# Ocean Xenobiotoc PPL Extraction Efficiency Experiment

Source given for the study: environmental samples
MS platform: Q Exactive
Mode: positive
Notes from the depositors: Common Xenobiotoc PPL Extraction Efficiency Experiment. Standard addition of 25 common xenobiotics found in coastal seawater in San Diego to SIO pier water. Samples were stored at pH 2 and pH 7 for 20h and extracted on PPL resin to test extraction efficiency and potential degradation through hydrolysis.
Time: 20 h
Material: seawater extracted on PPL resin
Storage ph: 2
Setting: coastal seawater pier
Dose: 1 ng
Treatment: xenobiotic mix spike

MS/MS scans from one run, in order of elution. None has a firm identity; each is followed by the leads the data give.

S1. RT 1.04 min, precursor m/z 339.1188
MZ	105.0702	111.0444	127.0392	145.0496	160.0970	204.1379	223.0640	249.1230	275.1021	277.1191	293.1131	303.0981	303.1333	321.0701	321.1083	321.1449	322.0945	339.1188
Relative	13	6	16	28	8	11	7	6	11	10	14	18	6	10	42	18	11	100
ann	C8H9+	C6H7O2+	C6H7O3+	C6H9O4+	C7H14NO3+	C13H18NO+	C14H9NO2+•	-	-	C14H17N2O4+ (CH2O3 lost)	C14H17N2O5+ (CH2O2 lost)	C15H15N2O5+ (2 H2O lost)	-	-	C15H17N2O6+ (H2O lost)	-	-	C15H19N2O7+ precursor
Tentative composition C15H19N2O7+. Confidence 0.63.

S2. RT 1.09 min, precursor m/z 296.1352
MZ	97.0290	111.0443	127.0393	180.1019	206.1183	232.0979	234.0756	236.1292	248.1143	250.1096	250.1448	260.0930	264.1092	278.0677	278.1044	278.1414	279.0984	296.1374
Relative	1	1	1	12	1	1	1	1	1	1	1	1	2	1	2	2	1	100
ann	C5H5O2+	C6H7O2+	C6H7O3+	C10H14NO2+	-	-	-	-	C11H14N5O2+ (CH4O2 lost)	-	-	-	C11H14N5O3+ (CH4O lost)	-	-	-	-	C12H18N5O4+ precursor
Tentative composition C12H18N5O4+. This spectrum alone may not be enough to confirm it. Confidence 0.66.
Structure candidates for C12H17N5O4 [M+H]+, most likely first: N6,N6-Dimethyladenosine, CN(C)c1ncnc2c1ncn2C1OC(CO)C(O)C1O, p=27% | something else, p=73%

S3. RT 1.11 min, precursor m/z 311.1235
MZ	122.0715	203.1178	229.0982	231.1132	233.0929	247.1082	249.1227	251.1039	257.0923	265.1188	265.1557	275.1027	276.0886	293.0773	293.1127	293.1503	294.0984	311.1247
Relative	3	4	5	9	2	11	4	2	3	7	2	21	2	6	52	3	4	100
Likely formula C14H18N2O6 ([M+H]+, ion C14H19N2O6+).

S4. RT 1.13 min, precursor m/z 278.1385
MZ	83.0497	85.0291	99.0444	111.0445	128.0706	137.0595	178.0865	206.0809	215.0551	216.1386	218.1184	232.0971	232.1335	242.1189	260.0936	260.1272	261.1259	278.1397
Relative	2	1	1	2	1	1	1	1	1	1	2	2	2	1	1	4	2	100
ann	C5H7O+	C4H5O2+	C5H7O2+	C6H7O2+	C6H10NO2+	C8H9O2+	C10H12NO2+	C11H12NO3+ (C4H8O lost)	-	C14H18NO+ (CH2O3 lost)	C13H16NO2+ (C2H4O2 lost)	C13H14NO3+ (C2H6O lost)	C14H18NO2+ (CH2O2 lost)	C15H16NO2+ (2 H2O lost)	-	-	-	C15H20NO4+ precursor
The ion is C15H20NO4+. Confidence 0.99.

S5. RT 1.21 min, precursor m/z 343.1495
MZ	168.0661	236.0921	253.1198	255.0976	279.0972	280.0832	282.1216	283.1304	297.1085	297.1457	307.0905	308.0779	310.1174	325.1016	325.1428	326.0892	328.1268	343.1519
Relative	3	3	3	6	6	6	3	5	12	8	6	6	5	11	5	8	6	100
ann	C8H10NO3+	C12H14NO4+	C12H17N2O4+ (C3H6O3 lost)	C11H15N2O5+ (C4H8O2 lost)	-	C13H14NO6+ (C2H9NO lost)	C13H18N2O5+•	C13H19N2O5+ (C2H4O2 lost)	C13H17N2O6+ (C2H6O lost)	C14H21N2O5+ (CH2O2 lost)	-	-	C14H18N2O6+•	-	-	-	C14H20N2O7+•	C15H23N2O7+ precursor
Likely formula C15H22N2O7 ([M+H]+, ion C15H23N2O7+). Confidence 0.86.

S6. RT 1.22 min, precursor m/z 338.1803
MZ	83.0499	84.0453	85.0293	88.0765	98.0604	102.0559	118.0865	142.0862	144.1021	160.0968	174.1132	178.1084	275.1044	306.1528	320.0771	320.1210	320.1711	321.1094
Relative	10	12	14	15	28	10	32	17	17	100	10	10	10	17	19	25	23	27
ann	C5H7O+	C4H6NO+	C4H5O2+	C4H10NO+	C5H8NO+	C4H8NO2+	C5H12NO2+	C7H12NO2+	C7H14NO2+	C7H14NO3+	C8H16NO3+	C7H16NO4+	-	-	-	-	C14H26NO7+ (H2O lost)	-
Likely formula C14H27NO8 ([M+H]+, ion C14H28NO8+). Confidence 0.87.

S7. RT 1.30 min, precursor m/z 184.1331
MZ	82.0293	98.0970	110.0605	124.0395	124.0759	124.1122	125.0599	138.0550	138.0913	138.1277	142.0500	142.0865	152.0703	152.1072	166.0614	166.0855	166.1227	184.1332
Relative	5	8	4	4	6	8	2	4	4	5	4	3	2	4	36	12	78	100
ann	C4H4NO+	C6H12N+ (C4H6O2 lost)	C6H8NO+ (C4H10O lost)	-	C7H10NO+ (C3H8O lost)	C8H14N+ (C2H4O2 lost)	-	-	C8H12NO+ (C2H6O lost)	C9H16N+ (CH2O2 lost)	-	C7H12NO2+ (C3H6 lost)	-	C9H14NO+ (CH4O lost)	-	-	C10H16NO+ (H2O lost)	C10H18NO2+ precursor
Likely formula C10H17NO2 ([M+H]+, ion C10H18NO2+). Confidence 0.85.

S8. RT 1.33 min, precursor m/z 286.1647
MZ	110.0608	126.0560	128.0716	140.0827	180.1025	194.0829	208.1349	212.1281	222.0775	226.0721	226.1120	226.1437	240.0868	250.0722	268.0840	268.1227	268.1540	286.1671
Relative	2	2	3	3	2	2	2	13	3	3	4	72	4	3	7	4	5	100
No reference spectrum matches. Formula candidates: C14H24NO5+ 0.73. The first would be C14H23NO5 as [M+H]+. If C14H24NO5+: fragment formulas: 226.1437 C12H20NO3+, 212.1281 C11H18NO3+. Neutral losses: C2H4O2 to 226.1437.

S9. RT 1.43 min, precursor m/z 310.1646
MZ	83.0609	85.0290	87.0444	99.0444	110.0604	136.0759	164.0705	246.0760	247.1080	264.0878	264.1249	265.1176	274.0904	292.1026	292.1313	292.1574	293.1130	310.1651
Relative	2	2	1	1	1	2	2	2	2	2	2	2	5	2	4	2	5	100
ann	-	C4H5O2+	C4H7O2+	C5H7O2+	C6H8NO+	C8H10NO+	C9H10NO2+	-	-	-	-	-	-	-	C16H20O5+•	-	-	C16H24NO5+ precursor
Tentative composition C16H24NO5+. Another ion of the same compound would help confirm this. Confidence 0.82.

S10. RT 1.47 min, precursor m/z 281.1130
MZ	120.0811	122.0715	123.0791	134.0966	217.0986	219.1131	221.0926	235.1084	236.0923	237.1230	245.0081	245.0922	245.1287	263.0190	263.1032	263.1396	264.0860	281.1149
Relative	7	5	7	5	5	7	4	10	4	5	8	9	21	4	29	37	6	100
Tentative composition C13H17N2O5+. Another ion of the same compound would help confirm this.

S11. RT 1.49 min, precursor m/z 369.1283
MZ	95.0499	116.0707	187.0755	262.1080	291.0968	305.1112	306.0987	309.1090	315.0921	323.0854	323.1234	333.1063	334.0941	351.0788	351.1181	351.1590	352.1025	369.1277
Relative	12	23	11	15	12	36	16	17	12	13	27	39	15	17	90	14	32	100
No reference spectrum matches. Formula: undetermined. Neutral losses: NH3 to 352.1025, H2O to 351.1181, CH2O2 to 323.1234, C2H4O2 to 309.1090. Small ions: 116.0707 C5H10NO2+.

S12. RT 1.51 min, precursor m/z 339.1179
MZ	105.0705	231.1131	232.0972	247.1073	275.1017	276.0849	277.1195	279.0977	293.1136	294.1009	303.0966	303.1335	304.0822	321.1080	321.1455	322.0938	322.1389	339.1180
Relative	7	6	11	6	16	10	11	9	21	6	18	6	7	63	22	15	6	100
ann	C8H9+	C13H15N2O2+	C13H14NO3+	-	-	-	C14H17N2O4+ (CH2O3 lost)	C13H15N2O5+ (C2H4O2 lost)	C14H17N2O5+ (CH2O2 lost)	-	-	-	C15H14NO6+ (H2O + NH3 lost)	C15H17N2O6+ (H2O lost)	-	C15H16NO7+ (NH3 lost)	-	C15H19N2O7+ precursor
Likely formula C15H18N2O7 ([M+H]+, ion C15H19N2O7+). Confidence 0.86.

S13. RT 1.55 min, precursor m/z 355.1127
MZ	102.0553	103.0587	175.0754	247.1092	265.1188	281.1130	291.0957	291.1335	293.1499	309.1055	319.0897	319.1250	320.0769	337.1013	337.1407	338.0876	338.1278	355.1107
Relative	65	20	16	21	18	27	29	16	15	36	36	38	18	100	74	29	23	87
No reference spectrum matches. Formula: undetermined. Neutral losses: NH3 to 338.0876, H2O + NH3 to 320.0769, C2H2O3 to 281.1130. Small ions: 102.0553 C4H8NO2+.

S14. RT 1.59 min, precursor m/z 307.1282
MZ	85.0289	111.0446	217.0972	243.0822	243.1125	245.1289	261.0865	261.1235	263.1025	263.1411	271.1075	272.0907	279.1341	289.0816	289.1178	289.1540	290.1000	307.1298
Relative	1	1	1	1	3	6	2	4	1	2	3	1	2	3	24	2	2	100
The ion is C15H19N2O5+.

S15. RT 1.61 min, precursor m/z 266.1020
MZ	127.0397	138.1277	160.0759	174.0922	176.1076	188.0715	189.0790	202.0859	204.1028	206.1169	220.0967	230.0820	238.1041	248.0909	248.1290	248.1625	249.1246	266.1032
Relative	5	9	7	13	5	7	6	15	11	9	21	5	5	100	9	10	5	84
Likely formula C13H15NO5 ([M+H]+, ion C13H16NO5+).

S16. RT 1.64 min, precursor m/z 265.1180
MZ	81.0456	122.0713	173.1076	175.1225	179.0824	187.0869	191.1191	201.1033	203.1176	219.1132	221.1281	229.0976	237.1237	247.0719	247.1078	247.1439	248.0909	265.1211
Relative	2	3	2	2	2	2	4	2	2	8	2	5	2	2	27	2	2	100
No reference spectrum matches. Formula candidates: C13H17N2O4+ 0.94. The first would be C13H16N2O4 as [M+H]+. If C13H17N2O4+: fragment formulas: 247.1078 C13H15N2O3+, 237.1237 C12H17N2O3+, 229.0976 C13H13N2O2+, 221.1281 C12H17N2O2+, 219.1132 C12H15N2O2+, 203.1176 C12H15N2O+, 201.1033 C12H13N2O+, 191.1191 C11H15N2O+, 187.0869 C11H11N2O+, 179.0824 C9H11N2O2+, 175.1225 C11H15N2+, 173.1076 C11H13N2+, 81.0456 C4H5N2+. Neutral losses: H2O to 247.1078, 2 H2O to 229.0976, CH2O2 to 219.1132, C2H2O3 to 191.1191.

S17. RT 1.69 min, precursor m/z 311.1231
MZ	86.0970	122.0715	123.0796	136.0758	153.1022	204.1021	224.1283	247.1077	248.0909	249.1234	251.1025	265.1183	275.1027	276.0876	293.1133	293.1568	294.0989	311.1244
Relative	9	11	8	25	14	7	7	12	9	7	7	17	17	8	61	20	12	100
ann	C5H12N+	-	-	C8H10NO+	C8H13N2O+	C12H14NO2+	C12H18NO3+ (C2HNO3 lost)	C13H15N2O3+ (CH2O2 + H2O lost)	-	C13H17N2O3+ (CH2O3 lost)	C12H15N2O4+ (C2H4O2 lost)	C13H17N2O4+ (CH2O2 lost)	C14H15N2O4+ (2 H2O lost)	C14H14NO5+ (H2O + NH3 lost)	C14H17N2O5+ (H2O lost)	-	-	C14H19N2O6+ precursor
Likely formula C14H18N2O6 ([M+H]+, ion C14H19N2O6+). Confidence 0.73.

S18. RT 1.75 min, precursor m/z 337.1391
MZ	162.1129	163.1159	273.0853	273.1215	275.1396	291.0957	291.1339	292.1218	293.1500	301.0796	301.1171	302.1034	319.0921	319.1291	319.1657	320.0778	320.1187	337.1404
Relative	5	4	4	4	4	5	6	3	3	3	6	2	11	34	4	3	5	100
ann	C7H16NO3+	-	-	C12H19NO6+•	C15H19N2O3+ (CH2O3 lost)	-	C15H19N2O4+ (CH2O2 lost)	-	C15H21N2O4+ (CO2 lost)	-	-	C16H16NO5+ (H2O + NH3 lost)	-	C16H19N2O5+ (H2O lost)	-	-	-	C16H21N2O6+ precursor
Likely formula C16H20N2O6 ([M+H]+, ion C16H21N2O6+). Confidence 0.74.

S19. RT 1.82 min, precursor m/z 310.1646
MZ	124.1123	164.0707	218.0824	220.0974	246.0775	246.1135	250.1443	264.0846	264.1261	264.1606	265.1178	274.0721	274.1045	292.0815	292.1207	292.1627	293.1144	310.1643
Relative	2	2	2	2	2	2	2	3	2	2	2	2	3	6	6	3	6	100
Tentative composition C16H24NO5+.

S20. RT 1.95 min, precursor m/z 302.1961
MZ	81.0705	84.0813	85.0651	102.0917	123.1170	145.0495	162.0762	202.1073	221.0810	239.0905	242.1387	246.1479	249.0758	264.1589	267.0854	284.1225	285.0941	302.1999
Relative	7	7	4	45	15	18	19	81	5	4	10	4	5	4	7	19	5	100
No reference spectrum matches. Formula candidates: C15H28NO5+ 0.66. The first would be C15H27NO5 as [M+H]+. If C15H28NO5+: fragment formulas: 242.1387 C12H20NO4+, 202.1073 C9H16NO4+, 162.0762 C6H12NO4+, 145.0495 C6H9O4+, 123.1170 C9H15+, 102.0917 C5H12NO+, 85.0651 C5H9O+, 84.0813 C5H10N+, 81.0705 C6H9+.

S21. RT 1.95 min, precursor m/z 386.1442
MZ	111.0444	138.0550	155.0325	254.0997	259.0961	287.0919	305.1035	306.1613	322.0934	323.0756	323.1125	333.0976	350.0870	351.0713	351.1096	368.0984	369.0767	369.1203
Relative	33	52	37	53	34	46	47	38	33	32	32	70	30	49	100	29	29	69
ann	C6H7O2+	-	-	-	-	C16H15O5+ (CH9NO4 lost)	C16H17O6+ (CH7NO3 lost)	-	C15H16NO7+ (C2H8O2 lost)	-	C16H19O7+ (CH5NO2 lost)	C17H17O7+ (2 H2O + NH3 lost)	-	-	-	-	-	-
The ion is C17H24NO9+. Confidence 1.00.

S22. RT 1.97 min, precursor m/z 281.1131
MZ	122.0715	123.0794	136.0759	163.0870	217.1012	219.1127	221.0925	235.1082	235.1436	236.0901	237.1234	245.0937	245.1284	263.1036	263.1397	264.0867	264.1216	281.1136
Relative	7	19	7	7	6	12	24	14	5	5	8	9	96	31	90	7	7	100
Tentative composition C13H17N2O5+. This spectrum alone may not be enough to confirm it.

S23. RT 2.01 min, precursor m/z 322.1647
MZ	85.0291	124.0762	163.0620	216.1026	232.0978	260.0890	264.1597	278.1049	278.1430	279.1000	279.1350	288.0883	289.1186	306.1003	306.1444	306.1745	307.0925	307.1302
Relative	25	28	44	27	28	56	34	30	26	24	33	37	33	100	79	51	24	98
Likely metal adduct ion. Confidence 0.59.

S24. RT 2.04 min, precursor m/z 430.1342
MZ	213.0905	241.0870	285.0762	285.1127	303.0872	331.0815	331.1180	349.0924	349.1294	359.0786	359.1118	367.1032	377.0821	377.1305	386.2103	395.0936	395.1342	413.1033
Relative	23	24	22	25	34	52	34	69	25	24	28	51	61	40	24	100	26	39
ann	C14H13O2+	C15H13O3+	C16H13O5+	C17H17O4+	C16H15O6+	C17H15O7+ (CH9NO4 lost)	-	C17H17O8+ (CH7NO3 lost)	-	-	-	C17H19O9+ (CH5NO2 lost)	-	-	-	-	-	-
Likely formula C18H20O11 ([M+NH4]+, ion C18H24NO11+). Confidence 0.92.

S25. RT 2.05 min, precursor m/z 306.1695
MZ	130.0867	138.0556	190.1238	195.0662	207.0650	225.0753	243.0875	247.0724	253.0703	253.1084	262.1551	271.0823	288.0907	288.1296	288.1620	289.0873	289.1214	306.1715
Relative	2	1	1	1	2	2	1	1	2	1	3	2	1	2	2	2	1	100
Tentative composition C17H24NO4+. This scan alone may not settle the call.
